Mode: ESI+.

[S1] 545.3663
377.1796 100 C16H34NaO4S2+
545.3678 80 C28H58NaO4S2+ (precursor)
378.1829 20
376.1721 16
327.1967 13 C16H32NaO3S+
379.1766 9
328.2007 3
Call: Best ion formula, uncertain: C28H58NaO4S2+. (p = 0.68). Observed at 35.4 min.

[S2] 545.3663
377.1796 100 C16H34NaO4S2+
545.3679 83 C28H58NaO4S2+ (precursor)
378.1828 19
376.1718 18
327.1969 12 C16H32NaO3S+
379.1767 10
328.1997 2
Call: Best ion formula, uncertain: C28H58NaO4S2+. (p = 0.68). Observed at 35.4 min.

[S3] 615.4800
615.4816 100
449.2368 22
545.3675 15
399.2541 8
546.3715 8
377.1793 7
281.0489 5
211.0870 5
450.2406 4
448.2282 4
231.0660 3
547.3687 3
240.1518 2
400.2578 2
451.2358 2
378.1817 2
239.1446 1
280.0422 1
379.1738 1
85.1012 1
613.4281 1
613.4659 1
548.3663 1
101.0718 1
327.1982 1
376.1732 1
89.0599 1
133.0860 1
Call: Ion formula C33H68NaO8+; adduct and structure open. Another ion of the same compound would help confirm this. Observed at 35.5 min.

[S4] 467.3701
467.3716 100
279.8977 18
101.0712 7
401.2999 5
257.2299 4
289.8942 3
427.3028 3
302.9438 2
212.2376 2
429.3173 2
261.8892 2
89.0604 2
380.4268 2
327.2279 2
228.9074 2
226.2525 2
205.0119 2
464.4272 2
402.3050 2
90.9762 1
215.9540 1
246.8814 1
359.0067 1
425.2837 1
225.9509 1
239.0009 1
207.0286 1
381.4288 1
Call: By mass alone: 101.0712 C4H9N2O+, 89.0604 C4H9O2+. Observed at 35.6 min.

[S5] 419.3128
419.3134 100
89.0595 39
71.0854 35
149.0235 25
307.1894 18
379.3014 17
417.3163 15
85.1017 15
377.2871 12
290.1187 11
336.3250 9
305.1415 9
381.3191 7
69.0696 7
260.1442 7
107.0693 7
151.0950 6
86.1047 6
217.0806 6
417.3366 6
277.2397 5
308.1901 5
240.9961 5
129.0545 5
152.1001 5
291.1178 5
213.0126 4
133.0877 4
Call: Ion C24H44NaO4+, likely [M+Na]+ of C24H44O4; structure open. Observed at 35.7 min.

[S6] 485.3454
267.1759 100 C14H28NaOS+
483.4031 32
317.1588 23 C14H30NaO2S2+
240.1526 22
315.1606 18
268.1802 17
419.3145 15
485.3477 15 C26H54NaO2S2+ (precursor)
483.3474 14
280.3013 12
101.0709 10
92.9824 9 C2H5S2+
482.4721 6
269.1716 6
421.3262 6
316.1584 5
316.1525 5
88.0757 5
318.1617 5
145.1038 5 C8H17S+
442.3001 4
443.3149 4
314.1526 4
241.1559 3
124.9548 3
420.3157 3
319.1539 3
291.1214 3
Call: Ion C26H54NaO2S2+, likely [M+Na]+ of C26H54O2S2; structure open. (p = 0.75). Observed at 35.7 min.
Structure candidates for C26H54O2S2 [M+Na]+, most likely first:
- CCCCCCCCCCCCS(=O)CCS(=O)CCCCCCCCCCCC (in silico) (0.18)
- none of these (0.82)

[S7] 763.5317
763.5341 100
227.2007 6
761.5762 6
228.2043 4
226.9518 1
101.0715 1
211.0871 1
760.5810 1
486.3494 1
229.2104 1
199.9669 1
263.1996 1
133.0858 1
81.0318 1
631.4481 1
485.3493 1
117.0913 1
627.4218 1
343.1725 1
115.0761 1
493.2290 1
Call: Ion formula C42H76NaO10+; adduct and structure open. Another ion of the same compound would help confirm this. Observed at 35.7 min.

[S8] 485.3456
267.1759 100 C14H28NaOS+
317.1586 29 C14H30NaO2S2+
240.1518 23
483.4024 23
268.1786 18
485.3465 13 C26H54NaO2S2+ (precursor)
280.3001 11
315.1621 9
101.0714 8
419.3141 7
483.3488 7
124.9545 6
269.1718 6
88.0756 4
92.9823 4 C2H5S2+
316.1517 4
318.1635 4
420.3181 4
257.0098 3
319.1538 3
85.1019 3
482.4724 3
145.1049 3
482.3877 3
241.1545 3
318.9925 2
483.4743 2
Call: Ion C26H54NaO2S2+, likely [M+Na]+ of C26H54O2S2; structure open. (p = 0.75). Observed at 35.7 min.
Structure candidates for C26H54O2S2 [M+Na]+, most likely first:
- CCCCCCCCCCCCS(=O)CCS(=O)CCCCCCCCCCCC (in silico) (0.18)
- none of these (0.82)

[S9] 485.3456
267.1755 100 C14H28NaOS+
317.1581 28 C14H30NaO2S2+
483.4022 25
240.1523 21
268.1789 20
280.2999 12
485.3447 11 C26H54NaO2S2+ (precursor)
315.1591 10
419.3141 8
101.0713 6
241.1555 6
124.9547 6
318.1614 5
281.3035 5
483.3486 5
88.0756 4
269.1720 4
92.9830 4
482.4702 4
316.1584 3
145.1057 3
319.1555 2
482.3891 2
Call: Ion C26H54NaO2S2+, likely [M+Na]+ of C26H54O2S2; structure open. (p = 0.75). Observed at 35.7 min.
Structure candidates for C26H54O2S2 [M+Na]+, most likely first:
- CCCCCCCCCCCCS(=O)CCS(=O)CCCCCCCCCCCC (in silico) (0.18)
- none of these (0.82)

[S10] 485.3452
267.1757 100 C14H28NaOS+
317.1583 32 C14H30NaO2S2+
268.1786 24
240.1523 23
483.4029 15
485.3453 14 C26H54NaO2S2+ (precursor)
419.3139 14
280.3003 12
88.0755 7
101.0712 5
269.1715 5
318.1626 5
281.3036 4
315.1612 4
482.4715 4
241.1550 4
483.3474 3
319.1548 2
124.9550 2
Call: Ion C26H54NaO2S2+, likely [M+Na]+ of C26H54O2S2; structure open. (p = 0.76). Observed at 35.8 min.
Structure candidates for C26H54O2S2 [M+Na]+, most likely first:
- CCCCCCCCCCCCS(=O)CCS(=O)CCCCCCCCCCCC (in silico) (0.18)
- none of these (0.82)

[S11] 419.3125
419.3134 100 C24H44NaO4+ (precursor)
307.1892 28 C16H28NaO4+
417.3175 8
149.0228 8
71.0854 6 C5H11+
377.2831 5
379.3005 4
85.1009 4 C6H13+
381.3142 4
320.2379 3
321.1568 3
308.1927 3
378.2895 3
177.0508 2
417.2910 2
291.1265 2
90.9771 2
341.2697 2 C20H37O4+ loss of C4H7Na
151.0962 2 C6H15O4+
295.1803 2
213.0116 2
310.1811 2
390.2778 2
251.0807 2
252.1003 2
345.2444 2
416.3308 2
205.1027 2
Call: Best ion formula, uncertain: C24H44NaO4+. (p = 0.84). Observed at 35.8 min.

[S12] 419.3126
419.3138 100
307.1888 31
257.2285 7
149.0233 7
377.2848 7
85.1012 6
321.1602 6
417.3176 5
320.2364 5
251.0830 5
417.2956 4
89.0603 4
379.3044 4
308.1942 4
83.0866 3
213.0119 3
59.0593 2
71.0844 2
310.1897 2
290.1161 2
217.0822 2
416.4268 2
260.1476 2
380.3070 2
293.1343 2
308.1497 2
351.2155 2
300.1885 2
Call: Best ion formula, uncertain: C24H44NaO4+. Observed at 35.8 min.

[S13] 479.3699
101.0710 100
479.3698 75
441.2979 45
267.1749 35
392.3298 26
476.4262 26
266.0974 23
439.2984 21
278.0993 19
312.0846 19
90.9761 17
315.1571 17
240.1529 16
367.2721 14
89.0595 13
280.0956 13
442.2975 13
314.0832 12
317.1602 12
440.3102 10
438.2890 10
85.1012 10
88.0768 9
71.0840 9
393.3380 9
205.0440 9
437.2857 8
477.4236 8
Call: By mass alone: 101.0710 C4H9N2O+, 89.0595 C4H9O2+, 85.1012 C6H13+. Observed at 35.8 min.

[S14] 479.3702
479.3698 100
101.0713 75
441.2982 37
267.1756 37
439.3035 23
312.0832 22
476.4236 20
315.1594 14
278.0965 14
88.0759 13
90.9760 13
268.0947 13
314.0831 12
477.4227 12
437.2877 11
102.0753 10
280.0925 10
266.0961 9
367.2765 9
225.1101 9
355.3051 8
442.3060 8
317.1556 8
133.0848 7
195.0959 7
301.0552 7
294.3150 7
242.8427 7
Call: By mass alone: 101.0713 C4H9N2O+, 88.0759 C4H10NO+. Observed at 35.9 min.

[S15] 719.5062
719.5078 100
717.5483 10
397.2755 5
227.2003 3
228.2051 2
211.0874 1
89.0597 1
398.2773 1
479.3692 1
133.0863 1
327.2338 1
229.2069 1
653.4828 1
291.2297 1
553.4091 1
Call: Ion formula C40H72NaO9+; adduct and structure open. Another ion of the same compound would help confirm this. Observed at 35.9 min.

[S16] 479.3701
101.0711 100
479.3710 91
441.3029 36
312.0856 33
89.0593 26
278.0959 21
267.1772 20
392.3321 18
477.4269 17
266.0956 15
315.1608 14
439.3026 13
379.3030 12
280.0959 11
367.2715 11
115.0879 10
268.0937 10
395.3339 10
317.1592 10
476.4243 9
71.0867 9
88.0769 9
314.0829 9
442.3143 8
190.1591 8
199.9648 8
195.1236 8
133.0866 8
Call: By mass alone: 133.0866 C6H13O3+, 101.0711 C4H9N2O+, 89.0593 C4H9O2+. Observed at 35.9 min.

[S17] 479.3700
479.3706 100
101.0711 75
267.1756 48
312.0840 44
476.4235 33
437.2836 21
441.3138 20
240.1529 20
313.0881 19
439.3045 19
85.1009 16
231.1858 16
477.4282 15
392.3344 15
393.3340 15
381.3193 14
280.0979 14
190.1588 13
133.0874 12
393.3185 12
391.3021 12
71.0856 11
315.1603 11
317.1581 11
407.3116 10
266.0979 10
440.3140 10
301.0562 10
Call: By mass alone: 101.0711 C4H9N2O+, 85.1009 C6H13+, 71.0856 C5H11+. Observed at 35.9 min.

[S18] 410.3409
298.2170 100 C20H28NO+
410.3423 33 C28H44NO+ (precursor)
296.2015 24 C20H26NO+
299.2206 23
322.2532 20 C23H32N+ loss of C5H12O
338.2487 14 C23H32NO+ loss of C5H12
297.2054 6
186.0916 5 C12H12NO+
323.2566 4
339.2522 4
408.3260 3
352.2647 3
300.2236 2
Call: Best ion formula, uncertain: C28H44NO+. (p = 0.68). Observed at 36.0 min.

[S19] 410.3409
298.2169 100 C20H28NO+
410.3421 33 C28H44NO+ (precursor)
299.2202 23
296.2013 16 C20H26NO+
338.2483 14 C23H32NO+ loss of C5H12
322.2533 10 C23H32N+ loss of C5H12O
186.0919 5 C12H12NO+
339.2518 5
297.2047 4
323.2567 3
408.3264 3
300.2238 2
352.2634 2
Call: Best ion formula, uncertain: C28H44NO+. (p = 0.68). Observed at 36.0 min.

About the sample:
Species: Pseudomonas fluorescens
Acquired on: maXis
Preparation in this study: Cultures grown in DMBgly, KsB, MM9 or R4 media; extracts analysed by LC-MS/MS on a maXis qTOF.
Medium: DMBgly
Strain: Pf0-1 LK194 Gac+
Dataset: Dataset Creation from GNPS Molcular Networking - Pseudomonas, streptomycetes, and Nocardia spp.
